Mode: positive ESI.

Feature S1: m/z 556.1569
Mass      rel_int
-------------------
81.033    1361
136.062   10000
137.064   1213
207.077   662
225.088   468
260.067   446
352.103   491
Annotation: Tentatively Cc1cn(C2CC(OP(=O)(O)OCC3OC(n4cnc5c(N)ncnc54)CC3O)C(CO)O2)c(=O)[nH]c1=O or a related isomer (C20H26N7O10P, [M+H]+). Class: Pyrimidine nucleotides. Eluted at 1.0 min.
Peak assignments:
  81.033: C5H5O+
Structure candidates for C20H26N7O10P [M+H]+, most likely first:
  Cc1cn(C2CC(OP(=O)(O)OCC3OC(n4cnc5c(N)ncnc54)CC3O)C(CO)O2)c(=O)[nH]c1=O: 19%
  Cc1cn(C2CC(O)C(COP(=O)(O)OC3CC(n4cnc5c(N)ncnc54)OC3CO)O2)c(=O)[nH]c1=O: 9%
  something else: 72%

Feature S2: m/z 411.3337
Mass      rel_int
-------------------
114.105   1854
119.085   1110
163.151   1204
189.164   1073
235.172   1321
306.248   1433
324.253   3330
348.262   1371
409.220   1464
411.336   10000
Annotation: Composition C22H43N4O3+; not identified further. A better scan would help confirm this. Eluted at 4.5 min.

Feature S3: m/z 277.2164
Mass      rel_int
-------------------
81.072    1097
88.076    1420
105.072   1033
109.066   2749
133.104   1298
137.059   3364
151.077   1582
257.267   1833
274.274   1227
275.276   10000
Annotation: Ion formula probably C18H29O2+. The call may need more than this one scan. Some main peaks are unassigned, so the spectrum may be mixed. Eluted at 5.2 min.

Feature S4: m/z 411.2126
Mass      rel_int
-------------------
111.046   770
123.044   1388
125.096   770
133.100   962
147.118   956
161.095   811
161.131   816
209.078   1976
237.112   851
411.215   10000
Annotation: Fragments with one fitting formula: 147.118 C11H15+. Eluted at 6.7 min.

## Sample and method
Species: Ceratotherium simum simum
Mass spectrometer: maXis
Preparation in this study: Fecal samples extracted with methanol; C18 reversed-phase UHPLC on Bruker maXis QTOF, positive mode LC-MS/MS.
Material: feces
Extract: methanol
Method: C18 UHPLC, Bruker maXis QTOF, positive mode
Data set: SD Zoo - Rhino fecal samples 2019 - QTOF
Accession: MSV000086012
